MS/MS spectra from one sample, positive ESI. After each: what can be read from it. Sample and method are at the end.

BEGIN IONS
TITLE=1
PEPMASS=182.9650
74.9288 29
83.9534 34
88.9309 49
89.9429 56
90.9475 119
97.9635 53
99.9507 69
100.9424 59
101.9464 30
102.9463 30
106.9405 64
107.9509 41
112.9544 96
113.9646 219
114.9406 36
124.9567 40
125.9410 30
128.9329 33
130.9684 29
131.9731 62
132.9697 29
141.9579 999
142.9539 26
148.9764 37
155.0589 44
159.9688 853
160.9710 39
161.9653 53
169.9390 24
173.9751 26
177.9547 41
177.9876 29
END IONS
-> Likely inorganic or metal-containing ion. Observed at 7.3 min.

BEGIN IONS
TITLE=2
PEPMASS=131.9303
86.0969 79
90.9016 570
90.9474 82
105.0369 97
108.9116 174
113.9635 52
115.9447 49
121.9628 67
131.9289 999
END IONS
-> Likely inorganic or metal-containing ion. Observed at 7.4 min.

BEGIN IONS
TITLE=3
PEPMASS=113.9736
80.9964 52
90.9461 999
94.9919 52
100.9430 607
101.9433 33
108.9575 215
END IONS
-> Likely inorganic or metal-containing ion. Observed at 7.5 min.

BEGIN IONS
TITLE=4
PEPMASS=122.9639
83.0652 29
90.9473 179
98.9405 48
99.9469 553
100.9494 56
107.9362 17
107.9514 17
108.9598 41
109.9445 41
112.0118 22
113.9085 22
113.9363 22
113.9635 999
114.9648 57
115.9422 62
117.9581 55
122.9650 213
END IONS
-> Likely inorganic or metal-containing ion. Observed at 7.5 min.

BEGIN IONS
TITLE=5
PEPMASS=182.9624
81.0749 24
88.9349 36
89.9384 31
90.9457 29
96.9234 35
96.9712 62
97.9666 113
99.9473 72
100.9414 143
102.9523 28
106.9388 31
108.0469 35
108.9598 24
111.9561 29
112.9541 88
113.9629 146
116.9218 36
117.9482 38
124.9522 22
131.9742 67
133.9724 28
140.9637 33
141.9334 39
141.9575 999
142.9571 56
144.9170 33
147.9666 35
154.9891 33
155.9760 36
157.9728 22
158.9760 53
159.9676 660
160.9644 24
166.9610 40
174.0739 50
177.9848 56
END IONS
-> Likely inorganic or metal-containing ion. Observed at 7.5 min.

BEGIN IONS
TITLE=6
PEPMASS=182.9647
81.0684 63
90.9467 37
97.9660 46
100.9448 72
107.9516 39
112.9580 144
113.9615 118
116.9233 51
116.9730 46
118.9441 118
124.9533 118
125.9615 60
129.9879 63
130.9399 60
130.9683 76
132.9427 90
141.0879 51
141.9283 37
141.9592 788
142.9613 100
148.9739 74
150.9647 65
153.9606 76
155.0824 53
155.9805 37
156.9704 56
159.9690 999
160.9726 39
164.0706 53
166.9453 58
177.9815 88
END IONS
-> Likely inorganic or metal-containing ion. Observed at 7.7 min.

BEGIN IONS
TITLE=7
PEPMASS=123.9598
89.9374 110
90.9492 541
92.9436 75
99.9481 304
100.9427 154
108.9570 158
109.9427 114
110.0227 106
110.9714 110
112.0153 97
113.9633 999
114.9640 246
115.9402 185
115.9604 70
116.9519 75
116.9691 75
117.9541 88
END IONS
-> Likely inorganic or metal-containing ion. Observed at 7.7 min.

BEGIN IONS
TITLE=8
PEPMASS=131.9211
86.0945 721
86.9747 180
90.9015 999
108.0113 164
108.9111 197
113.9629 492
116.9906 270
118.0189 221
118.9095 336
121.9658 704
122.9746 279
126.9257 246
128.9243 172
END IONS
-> Likely inorganic or metal-containing ion. Observed at 7.7 min.

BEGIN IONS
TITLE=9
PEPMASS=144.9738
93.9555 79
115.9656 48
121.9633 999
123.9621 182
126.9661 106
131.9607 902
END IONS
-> Likely inorganic or metal-containing ion. Observed at 7.8 min.

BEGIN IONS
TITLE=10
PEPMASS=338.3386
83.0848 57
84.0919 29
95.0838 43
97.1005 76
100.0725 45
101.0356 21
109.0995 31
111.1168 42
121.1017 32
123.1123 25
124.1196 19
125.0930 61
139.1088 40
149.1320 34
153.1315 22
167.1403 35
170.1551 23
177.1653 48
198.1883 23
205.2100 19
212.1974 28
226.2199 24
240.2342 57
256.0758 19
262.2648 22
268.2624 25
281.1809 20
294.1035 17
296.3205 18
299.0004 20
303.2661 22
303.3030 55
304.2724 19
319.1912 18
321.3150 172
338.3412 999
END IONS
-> No confident match or formula. Observed at 8.3 min.

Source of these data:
Sample metadata: blank injection
